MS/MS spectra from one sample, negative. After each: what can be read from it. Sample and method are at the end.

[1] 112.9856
68.995 100 "CF3- (loss of CO2)"
44.998 57
Annotation: Likely Trifluoroacetic acid, O=C(O)C(F)(F)F (C2HF3O2, [M-H]-). Likely class: Carboxylic acids and derivatives. Eluted at 514 s. Energy setting: 35.
Ranked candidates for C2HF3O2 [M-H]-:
- Trifluoroacetic acid, O=C(O)C(F)(F)F, p=81%
- none of these, p=19%

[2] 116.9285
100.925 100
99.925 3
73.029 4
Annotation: Reads as inorganic or metal-containing ion. Eluted at 514 s. Energy setting: 35.

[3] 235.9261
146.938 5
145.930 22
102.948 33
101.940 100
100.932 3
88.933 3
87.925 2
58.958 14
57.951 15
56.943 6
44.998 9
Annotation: Reads as inorganic or metal-containing ion. Eluted at 516 s. Energy setting: 35.

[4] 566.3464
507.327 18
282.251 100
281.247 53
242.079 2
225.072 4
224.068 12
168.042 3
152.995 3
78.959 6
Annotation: The ion is C27H53NO9P-. Eluted at 516 s. Energy setting: 35.

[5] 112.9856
68.995 100 "CF3- (loss of CO2)"
44.998 59
Annotation: Likely Trifluoroacetic acid, O=C(O)C(F)(F)F (C2HF3O2, [M-H]-). Likely class: Carboxylic acids and derivatives. Eluted at 517 s. Energy setting: 35.
Ranked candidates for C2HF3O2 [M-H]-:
- Trifluoroacetic acid, O=C(O)C(F)(F)F, p=81%
- none of these, p=19%

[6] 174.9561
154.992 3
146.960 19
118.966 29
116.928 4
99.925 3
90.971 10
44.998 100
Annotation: Reads as inorganic or metal-containing ion. Eluted at 517 s. Energy setting: 35.

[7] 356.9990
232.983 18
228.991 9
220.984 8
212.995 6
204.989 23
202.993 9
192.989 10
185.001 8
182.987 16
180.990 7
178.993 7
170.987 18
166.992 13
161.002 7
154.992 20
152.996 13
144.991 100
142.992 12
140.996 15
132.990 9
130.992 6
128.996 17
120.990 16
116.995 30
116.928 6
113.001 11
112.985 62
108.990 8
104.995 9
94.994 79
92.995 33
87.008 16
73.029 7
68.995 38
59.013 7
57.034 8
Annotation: No confident match or formula. Eluted at 517 s. Energy setting: 35.

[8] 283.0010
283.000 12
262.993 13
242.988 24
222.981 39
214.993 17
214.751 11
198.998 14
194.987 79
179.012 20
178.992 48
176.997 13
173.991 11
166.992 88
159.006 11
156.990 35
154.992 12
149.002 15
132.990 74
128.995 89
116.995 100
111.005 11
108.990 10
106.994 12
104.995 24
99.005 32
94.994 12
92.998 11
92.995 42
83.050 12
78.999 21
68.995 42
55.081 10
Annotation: Neutral losses: HF to 262.993. Eluted at 518 s. Energy setting: 35.

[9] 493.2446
319.217 4
318.214 100
317.211 34 "C20H29O3- (loss of C6H8O6)"
176.027 7
175.024 19 "C6H7O6-"
129.019 3
117.019 3
114.027 15
113.024 62 "C5H5O3-"
112.985 2
103.003 5 "C3H3O4-"
99.008 11 "C4H3O3-"
96.017 3
95.013 14 "C5H3O2-"
87.008 3
86.032 6
85.029 32 "C4H5O2-"
75.008 6 "C2H3O3-"
71.013 9 "C3H3O2-"
59.013 13 "C2H3O2-"
Annotation: C26H37O9-; most likely C26H38O9 as [M-H]-. No structure assigned. Eluted at 518 s. Energy setting: 35.
Ranked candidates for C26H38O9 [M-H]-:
- Virescenoside Z10, C=CC1(C)CCC2=C(C1)C(=O)CC1C2(C)CCC(O)C1(C)COC1OC(C(=O)O)C(O)C(O)C1O, p=14%
- none of these, p=86%

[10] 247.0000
246.999 20 "precursor"
226.993 14 "C8HF6O- (loss of HF)"
206.987 32
198.998 27
178.992 100
176.998 9
159.005 10
156.990 9
140.995 84
138.999 9
132.990 10 "C5F3O- (loss of C3H2F4)"
130.992 100
128.995 50
116.995 18 "C5F3- (loss of C3H2F4O)"
116.928 44
112.985 8
111.005 17
109.997 7
108.990 8 "C3F3O- (loss of C5H2F4)"
104.995 9 "C4F3- (loss of C4H2F4O)"
99.005 8
96.960 16
92.995 45 "C3F3- (loss of C5H2F4O)"
91.001 6
90.998 23
88.065 7
69.878 6
68.995 65 "CF3- (loss of C7H2F4O)"
66.008 6
51.034 5
Annotation: C8H2F7O-; most likely C8H3F7O as [M-H]-. No structure assigned. Eluted at 519 s. Energy setting: 35.
Ranked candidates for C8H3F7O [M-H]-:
- 4-fluoro-3,5-bis(trifluoromethyl)phenol, Oc1cc(C(F)(F)F)c(F)c(C(F)(F)F)c1, p=10%
- 2-fluoro-3,5-bis(trifluoromethyl)phenol, Oc1cc(C(F)(F)F)cc(C(F)(F)F)c1F, p=8%
- 3-fluoro-4,5-bis(trifluoromethyl)phenol, Oc1cc(F)c(C(F)(F)F)c(C(F)(F)F)c1, p=7%
- 2-fluoro-3,4-bis(trifluoromethyl)phenol, Oc1ccc(C(F)(F)F)c(C(F)(F)F)c1F, p=4%
- 3-fluoro-2,5-bis(trifluoromethyl)phenol, Oc1cc(C(F)(F)F)cc(F)c1C(F)(F)F, p=4%
- none of these, p=67%

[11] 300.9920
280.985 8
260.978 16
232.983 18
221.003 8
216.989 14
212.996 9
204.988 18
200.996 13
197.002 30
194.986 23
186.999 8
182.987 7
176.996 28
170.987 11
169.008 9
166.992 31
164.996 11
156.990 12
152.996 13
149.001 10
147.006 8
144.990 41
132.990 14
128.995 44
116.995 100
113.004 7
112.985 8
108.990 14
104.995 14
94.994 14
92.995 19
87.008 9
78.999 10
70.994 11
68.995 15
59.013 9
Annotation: No confident match or formula. The spectrum may be mixed. Eluted at 519 s. Energy setting: 35.

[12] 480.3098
480.308 5 "precursor"
256.235 4
255.232 100 "C16H31O2-"
224.068 10 "C7H15NO5P-"
168.042 3
152.995 2
78.959 7 "O3P-"
Annotation: C23H47NO7P-; most likely C23H48NO7P as [M-H]-. No structure assigned. Likely class: Glycerophospholipids. Eluted at 519 s. Energy setting: 35.
Ranked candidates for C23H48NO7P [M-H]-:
- CCCCCCCCCCCCCCCC(=O)OCC(O)COP(=O)(O)OCCN(C)C, p=30%
- none of these, p=70%

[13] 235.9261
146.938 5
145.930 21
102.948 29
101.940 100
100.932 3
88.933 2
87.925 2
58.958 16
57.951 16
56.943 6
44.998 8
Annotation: Reads as inorganic or metal-containing ion. Eluted at 519 s. Energy setting: 35.

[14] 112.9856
68.995 100 "CF3- (loss of CO2)"
44.998 55
Annotation: Likely Trifluoroacetic acid, O=C(O)C(F)(F)F (C2HF3O2, [M-H]-). Likely class: Carboxylic acids and derivatives. Eluted at 520 s. Energy setting: 35.
Ranked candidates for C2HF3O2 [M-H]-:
- Trifluoroacetic acid, O=C(O)C(F)(F)F, p=81%
- none of these, p=19%

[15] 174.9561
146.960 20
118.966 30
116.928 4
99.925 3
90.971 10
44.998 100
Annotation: Reads as inorganic or metal-containing ion. Eluted at 520 s. Energy setting: 35.

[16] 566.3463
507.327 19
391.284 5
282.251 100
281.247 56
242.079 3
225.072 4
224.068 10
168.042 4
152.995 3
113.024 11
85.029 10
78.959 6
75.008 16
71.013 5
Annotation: The ion is C27H53NO9P-. Eluted at 521 s. Energy setting: 35.

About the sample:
Organism or sample type: Homo sapiens
Acquired on: Thermo Orbitrap Fusion Lumos Tribrid
Preparation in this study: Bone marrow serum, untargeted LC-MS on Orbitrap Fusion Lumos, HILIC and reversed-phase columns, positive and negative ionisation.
Material: bone marrow serum
Method: reversed-phase negative
Treatment: CD19 CAR T cell therapy
Clinical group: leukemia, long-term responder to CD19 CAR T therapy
Time: day 28 after CAR T infusion
Study: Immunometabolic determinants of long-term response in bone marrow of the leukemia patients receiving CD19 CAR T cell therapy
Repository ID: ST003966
